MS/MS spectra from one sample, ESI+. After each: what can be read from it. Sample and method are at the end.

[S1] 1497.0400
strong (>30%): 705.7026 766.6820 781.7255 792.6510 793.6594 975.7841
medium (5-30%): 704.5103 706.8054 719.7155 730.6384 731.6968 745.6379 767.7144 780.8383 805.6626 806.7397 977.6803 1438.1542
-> Best ion formula, uncertain: C83H152NO17P2+. This scan alone may not settle the call. Much of the strong signal is not assigned to this ion. Retention time: 41.4 min.

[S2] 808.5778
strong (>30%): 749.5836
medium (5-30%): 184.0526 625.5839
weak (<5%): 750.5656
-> Best ion formula, uncertain: C44H84NNaO8P+. This scan alone may not settle the call. Retention time: 43.3 min.

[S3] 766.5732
strong (>30%): 184.0942 625.5781 [C42H75NO2+•]
medium (5-30%): 526.3989 [C30H57NO4P+]
weak (<5%): 339.3159 480.3904 626.2539
-> Best ion formula, uncertain: C44H81NO7P+. This scan alone may not settle the call. Retention time: 40.9 min.

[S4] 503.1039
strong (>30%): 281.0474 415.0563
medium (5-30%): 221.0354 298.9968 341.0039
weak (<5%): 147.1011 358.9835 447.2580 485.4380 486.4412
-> Likely nickel adduct ion: NiC15H31N3O10S+. Retention time: 41.4 min.

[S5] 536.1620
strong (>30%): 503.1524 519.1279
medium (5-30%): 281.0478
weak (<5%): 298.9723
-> Reads as siloxane background ion. This scan alone may not settle the call. Retention time: 41.0 min.

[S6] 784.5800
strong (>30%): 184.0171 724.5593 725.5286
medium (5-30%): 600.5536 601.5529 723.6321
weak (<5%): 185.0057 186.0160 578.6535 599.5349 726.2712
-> Best ion formula, uncertain: C44H83NO8P+. This scan alone may not settle the call. Retention time: 44.0 min.

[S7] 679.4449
strong (>30%): 455.1961 [C26H32O5P+] 511.2589 [C30H40O5P+] 567.3210 [C34H48O5P+] 623.3832 [C38H56O5P+ loss of C4H8] 679.4454 [C42H64O5P+ precursor]
medium (5-30%): 184.0726 399.1340 [C22H24O5P+]
weak (<5%): 146.9810 185.0763 459.2639
-> Likely formula C42H63O5P ([M+H]+, ion C42H64O5P+). Likely class: Organic phosphoric acids and derivatives. Retention time: 40.9 min.

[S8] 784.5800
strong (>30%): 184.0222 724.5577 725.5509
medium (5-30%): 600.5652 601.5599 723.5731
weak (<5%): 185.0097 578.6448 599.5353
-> Best ion formula, uncertain: C44H83NO8P+. This scan alone may not settle the call. Retention time: 42.9 min.

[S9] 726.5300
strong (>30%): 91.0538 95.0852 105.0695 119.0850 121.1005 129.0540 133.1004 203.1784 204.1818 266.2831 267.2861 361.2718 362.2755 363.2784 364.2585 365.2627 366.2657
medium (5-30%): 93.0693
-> Best ion formula, uncertain: C41H75NO7P+. The selected precursor is its M+2 isotope peak. Retention time: 42.6 min.

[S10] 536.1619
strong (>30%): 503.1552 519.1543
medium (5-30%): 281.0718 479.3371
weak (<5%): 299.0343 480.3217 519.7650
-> Reads as siloxane background ion. This scan alone may not settle the call. Retention time: 42.1 min.

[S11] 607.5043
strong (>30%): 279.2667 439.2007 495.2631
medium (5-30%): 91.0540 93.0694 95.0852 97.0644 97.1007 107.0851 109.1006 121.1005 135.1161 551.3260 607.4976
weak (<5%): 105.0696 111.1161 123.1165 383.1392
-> Fragments with one fitting formula: 135.1161 C10H15+, 121.1005 C9H13+, 109.1006 C8H13+, 107.0851 C8H11+, 97.1007 C7H13+, 97.0644 C6H9O+, 95.0852 C7H11+, 93.0694 C7H9+, 91.0540 C7H7+. Retention time: 41.5 min.

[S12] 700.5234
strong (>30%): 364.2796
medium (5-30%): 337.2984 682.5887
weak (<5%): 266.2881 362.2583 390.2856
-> Ion formula C39H75NO7P+; adduct and structure open. This scan alone may not settle the call. Retention time: 43.7 min.

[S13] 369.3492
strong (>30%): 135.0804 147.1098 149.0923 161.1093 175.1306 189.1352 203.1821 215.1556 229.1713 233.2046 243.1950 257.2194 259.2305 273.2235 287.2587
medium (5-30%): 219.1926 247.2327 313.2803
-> Ion formula C27H45+; adduct and structure open. This scan alone may not settle the call. Much of the strong signal is not assigned to this ion. Retention time: 41.0 min.

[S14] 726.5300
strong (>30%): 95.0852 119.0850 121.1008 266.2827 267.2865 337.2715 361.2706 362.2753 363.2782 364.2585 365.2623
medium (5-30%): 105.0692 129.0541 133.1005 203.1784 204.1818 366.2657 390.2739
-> Fragments with one fitting formula: 133.1005 C10H13+, 129.0541 C6H9O3+, 121.1008 C9H13+, 119.0850 C9H11+, 105.0692 C8H9+, 95.0852 C7H11+. Retention time: 43.6 min.

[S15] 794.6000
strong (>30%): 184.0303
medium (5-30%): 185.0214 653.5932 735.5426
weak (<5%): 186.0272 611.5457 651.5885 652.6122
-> Likely formula C46H84NO7P ([M+H]+, ion C46H85NO7P+). This scan alone may not settle the call. Retention time: 40.5 min.

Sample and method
Organism or sample type: Homo sapiens
Instrument: LTQ Orbitrap Velos
Study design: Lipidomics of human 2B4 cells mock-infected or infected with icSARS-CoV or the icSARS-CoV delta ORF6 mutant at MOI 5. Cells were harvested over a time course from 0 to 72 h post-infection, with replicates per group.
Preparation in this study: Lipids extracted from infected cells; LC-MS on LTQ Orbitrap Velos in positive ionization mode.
This injection: method: lipidomics, positive ionization, LTQ Orbitrap Velos; strain: 2B4; time: 48 h post-infection; treatment: mock infection; material: cells; dose: MOI 5
Project: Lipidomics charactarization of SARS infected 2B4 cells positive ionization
Keywords: proteomics
Repository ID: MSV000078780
